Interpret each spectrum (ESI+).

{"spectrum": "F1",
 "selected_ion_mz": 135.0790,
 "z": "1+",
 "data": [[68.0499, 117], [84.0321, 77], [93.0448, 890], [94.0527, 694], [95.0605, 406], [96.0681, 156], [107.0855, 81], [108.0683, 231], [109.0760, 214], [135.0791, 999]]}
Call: Neutral losses: HCN to 108.0683. By mass alone: 107.0855 C8H11+, 95.0605 C5H7N2+, 68.0499 C4H6N+. Formula: undetermined. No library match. Eluted at 6.3 min.

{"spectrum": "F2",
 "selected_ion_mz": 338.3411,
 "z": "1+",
 "data": [[57.0703, 598, "C4H9+"], [69.0702, 762, "C5H9+"], [71.0858, 426, "C5H11+"], [81.0700, 485, "C6H9+"], [83.0856, 888, "C6H11+"], [95.0855, 523, "C7H11+"], [97.1012, 816, "C7H13+"], [135.1167, 384, "C10H15+"], [321.3147, 421, "C22H41O+ (NH3 lost)"], [338.3417, 999, "C22H44NO+ (precursor)"]]}
Call: C22H44NO+; most likely C22H43NO as [M+H]+. No structure assigned. Class: Fatty Acyls. Estimated probability 0.95. Eluted at 6.2 min.

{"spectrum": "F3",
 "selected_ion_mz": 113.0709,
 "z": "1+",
 "data": [[54.0344, 126, "C3H4N+ (C2H5NO lost)"], [70.0655, 65, "C4H8N+ (HNCO lost)"], [71.0607, 132, "C3H7N2+ (C2H2O lost)"], [83.0605, 999, "C4H7N2+ (CH2O lost)"], [95.0604, 51, "C5H7N2+ (H2O lost)"], [96.0808, 45], [113.0709, 79, "C5H9N2O+ (precursor)"]]}
Call: C5H9N2O+; most likely C5H8N2O as [M+H]+. No structure assigned. Estimated probability 0.77. Eluted at 6.5 min.

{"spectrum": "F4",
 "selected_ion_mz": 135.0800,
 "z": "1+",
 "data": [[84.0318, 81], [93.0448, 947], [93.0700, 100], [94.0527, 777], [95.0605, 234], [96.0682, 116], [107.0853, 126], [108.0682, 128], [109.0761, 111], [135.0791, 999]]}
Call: Tentative composition C9H11O+. This spectrum alone may not be enough to confirm it. Eluted at 6.1 min.

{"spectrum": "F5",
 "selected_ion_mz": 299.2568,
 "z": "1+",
 "data": [[57.0704, 875, "C4H9+"], [69.0702, 513, "C5H9+"], [71.0858, 999, "C5H11+"], [81.0700, 841, "C6H9+"], [83.0857, 561, "C6H11+"], [95.0855, 581, "C7H11+"], [97.1012, 764, "C7H13+"], [109.1011, 446, "C8H13+ (C10H22O3 lost)"], [141.1273, 798, "C9H17O+ (C9H18O2 lost)"], [299.2572, 412, "C18H35O3+ (precursor)"]]}
Call: C18H35O3+; most likely C18H34O3 as [M+H]+. No structure assigned. Class: Fatty Acyls. Estimated probability 0.83. Eluted at 6.2 min.
Ranked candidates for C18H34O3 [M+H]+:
  9-Oxooctadecanoic acid, CCCCCCCCCC(=O)CCCCCCCC(=O)O (0.46)
  10-Oxooctadecanoic acid, CCCCCCCCC(=O)CCCCCCCCC(=O)O (0.05)
  FA 18:1+1O, CCCCCCCCC1OC1CCCCCCCC(=O)O (0.04)
  none of these (0.45)

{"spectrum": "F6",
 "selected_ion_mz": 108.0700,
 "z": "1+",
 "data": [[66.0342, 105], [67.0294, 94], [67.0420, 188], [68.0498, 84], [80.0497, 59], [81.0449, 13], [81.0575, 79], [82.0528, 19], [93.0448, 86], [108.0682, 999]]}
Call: By mass alone: 81.0449 C4H5N2+, 80.0497 C5H6N+, 68.0498 C4H6N+, 67.0294 C3H3N2+, 66.0342 C4H4N+. Formula: undetermined. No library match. Eluted at 6.3 min.

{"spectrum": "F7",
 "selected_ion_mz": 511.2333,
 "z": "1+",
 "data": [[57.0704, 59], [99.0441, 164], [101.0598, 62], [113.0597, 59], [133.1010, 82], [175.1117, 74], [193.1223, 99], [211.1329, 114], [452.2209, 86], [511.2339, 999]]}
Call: By mass alone: 133.1010 C10H13+, 57.0704 C4H9+. Formula: undetermined. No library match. Eluted at 6.0 min.

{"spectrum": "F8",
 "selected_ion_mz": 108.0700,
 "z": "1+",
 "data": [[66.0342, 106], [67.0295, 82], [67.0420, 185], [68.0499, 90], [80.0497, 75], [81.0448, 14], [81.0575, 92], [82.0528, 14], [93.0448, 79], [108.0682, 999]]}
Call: By mass alone: 81.0448 C4H5N2+, 80.0497 C5H6N+, 68.0499 C4H6N+, 67.0295 C3H3N2+, 66.0342 C4H4N+. Formula: undetermined. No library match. Eluted at 6.4 min.

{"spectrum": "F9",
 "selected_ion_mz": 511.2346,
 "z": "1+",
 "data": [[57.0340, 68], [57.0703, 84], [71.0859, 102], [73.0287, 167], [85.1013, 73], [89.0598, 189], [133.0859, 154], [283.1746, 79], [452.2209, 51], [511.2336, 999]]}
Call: By mass alone: 89.0598 C4H9O2+, 85.1013 C6H13+, 73.0287 C3H5O2+, 71.0859 C5H11+, 57.0703 C4H9+, 57.0340 C3H5O+. Often a marker: 89.0598 (polyethylene glycol unit); isomers are possible. Tentative formulas, best first: C29H35O8+ (100% of fragment height). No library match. Eluted at 6.3 min.

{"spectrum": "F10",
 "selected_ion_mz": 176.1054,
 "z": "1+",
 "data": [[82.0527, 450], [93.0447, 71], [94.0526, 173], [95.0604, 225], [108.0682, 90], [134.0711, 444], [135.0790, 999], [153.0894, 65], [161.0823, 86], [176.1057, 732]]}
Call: Formula: undetermined. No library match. Eluted at 6.1 min.

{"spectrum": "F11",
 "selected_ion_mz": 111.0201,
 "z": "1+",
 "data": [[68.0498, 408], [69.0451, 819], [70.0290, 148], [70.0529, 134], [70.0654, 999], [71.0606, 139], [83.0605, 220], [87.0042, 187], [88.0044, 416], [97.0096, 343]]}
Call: Formula: undetermined. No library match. Eluted at 6.2 min.

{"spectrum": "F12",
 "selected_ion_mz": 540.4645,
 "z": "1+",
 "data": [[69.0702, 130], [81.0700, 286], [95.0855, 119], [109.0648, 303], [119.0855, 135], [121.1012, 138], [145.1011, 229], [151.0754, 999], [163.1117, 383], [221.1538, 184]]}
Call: By mass alone: 145.1011 C11H13+, 119.0855 C9H11+, 95.0855 C7H11+, 81.0700 C6H9+, 69.0702 C5H9+. Tentative formulas, best first: C32H62NO5+ (100% of fragment height). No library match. Eluted at 6.4 min.

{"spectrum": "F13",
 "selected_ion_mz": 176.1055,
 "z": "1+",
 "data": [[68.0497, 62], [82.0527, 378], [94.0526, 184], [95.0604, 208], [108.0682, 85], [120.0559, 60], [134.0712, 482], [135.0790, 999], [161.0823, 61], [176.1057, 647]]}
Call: By mass alone: 68.0497 C4H6N+. Formula: undetermined. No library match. Eluted at 6.4 min.

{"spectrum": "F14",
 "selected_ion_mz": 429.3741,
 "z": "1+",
 "data": [[69.0702, 79, "C5H9+"], [71.0859, 66, "C5H11+"], [81.0700, 158, "C6H9+"], [85.0285, 71, "C4H5O2+"], [95.0855, 152, "C7H11+"], [109.1013, 75, "C8H13+"], [165.0910, 111, "C10H13O2+"], [175.1119, 81, "C12H15O+"], [411.3622, 99, "C29H47O+ (H2O lost)"], [429.3728, 999, "C29H49O2+ (precursor)"]]}
Call: Tentative composition C29H49O2+. This scan alone may not settle the call. Estimated probability 0.81. Eluted at 6.3 min.
Ranked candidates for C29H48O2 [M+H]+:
  Stigmastane-3,6-dione, CCC(CCC(C)C1CCC2C3CC(=O)C4CC(=O)CCC4(C)C3CCC12C)C(C)C (0.06)
  CCC(CCC(C)C1CCC2C3C(=O)C=C4CC(O)CCC4(C)C3CCC12C)C(C)C (0.05)
  none of these (0.89)

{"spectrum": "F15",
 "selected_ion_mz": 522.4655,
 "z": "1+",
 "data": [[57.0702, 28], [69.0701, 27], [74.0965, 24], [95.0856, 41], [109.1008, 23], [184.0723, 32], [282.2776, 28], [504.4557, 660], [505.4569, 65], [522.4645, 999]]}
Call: Neutral losses: H2O to 504.4557. Tentative formulas, best first: C36H60NO+ (80% of fragment height); C31H60N3O3+ (97% of fragment height). Top candidate: [M+H]+ of C36H59NO. Under C36H60NO+: peaks explained: 504.4557 C36H58N+, 282.2776 C18H36NO+, 95.0856 C7H11+, 69.0701 C5H9+, 57.0702 C4H9+. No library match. Eluted at 6.0 min.

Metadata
Sample origin: Homo sapiens
Acquired on: Q Exactive
Material: feces
Clinical group: healthy
Extract: ethanol-water (9:1)
Method: C18 positive ESI, Q Exactive
Study: Amerindians UrbanizationGradient
